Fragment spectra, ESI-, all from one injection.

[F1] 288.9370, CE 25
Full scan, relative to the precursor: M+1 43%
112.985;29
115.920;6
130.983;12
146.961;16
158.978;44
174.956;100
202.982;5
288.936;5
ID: Reads as inorganic or metal-containing ion. Estimated probability 0.80. RT = 15.2 min

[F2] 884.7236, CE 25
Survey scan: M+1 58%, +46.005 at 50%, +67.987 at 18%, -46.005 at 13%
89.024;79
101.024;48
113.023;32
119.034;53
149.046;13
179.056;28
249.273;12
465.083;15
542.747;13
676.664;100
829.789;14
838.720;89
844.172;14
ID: Composition C51H98NO10-; not identified further. RT = 15.2 min

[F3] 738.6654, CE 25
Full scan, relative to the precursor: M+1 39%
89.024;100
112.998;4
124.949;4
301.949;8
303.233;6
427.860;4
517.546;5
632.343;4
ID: Best ion formula, uncertain: C45H88NO6-. Another ion of the same compound would help confirm this. RT = 15.2 min

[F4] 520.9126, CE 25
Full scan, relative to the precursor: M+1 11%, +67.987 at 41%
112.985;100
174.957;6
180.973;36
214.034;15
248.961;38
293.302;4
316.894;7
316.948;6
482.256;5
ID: Reads as inorganic or metal-containing ion. Estimated probability 0.80. RT = 15.2 min

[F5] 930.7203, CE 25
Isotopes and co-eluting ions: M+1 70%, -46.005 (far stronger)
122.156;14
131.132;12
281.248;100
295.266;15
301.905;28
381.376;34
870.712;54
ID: Composition C52H101NO10P-; not identified further. RT = 15.2 min

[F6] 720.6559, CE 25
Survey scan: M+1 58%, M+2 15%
82.948;8
106.898;8
385.445;7
418.892;9
420.426;14
461.744;9
674.647;100 = C44H84NO3- (CH2O2 lost)
ID: Best ion formula, uncertain: C45H86NO5-. A better scan would help confirm this. Estimated probability 0.82. RT = 15.2 min

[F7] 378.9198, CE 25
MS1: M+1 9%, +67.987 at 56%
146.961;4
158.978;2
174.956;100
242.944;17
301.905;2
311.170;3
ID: Reads as inorganic or metal-containing ion. Estimated probability 0.80. RT = 15.2 min

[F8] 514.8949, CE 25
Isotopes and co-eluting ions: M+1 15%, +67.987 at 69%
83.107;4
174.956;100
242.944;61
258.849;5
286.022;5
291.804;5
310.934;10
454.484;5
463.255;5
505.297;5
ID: Reads as inorganic or metal-containing ion. Estimated probability 0.80. RT = 15.2 min

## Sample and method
Organism or sample type: Homo sapiens
MS platform: ABI Sciex 6600 TripleTOF
Sample: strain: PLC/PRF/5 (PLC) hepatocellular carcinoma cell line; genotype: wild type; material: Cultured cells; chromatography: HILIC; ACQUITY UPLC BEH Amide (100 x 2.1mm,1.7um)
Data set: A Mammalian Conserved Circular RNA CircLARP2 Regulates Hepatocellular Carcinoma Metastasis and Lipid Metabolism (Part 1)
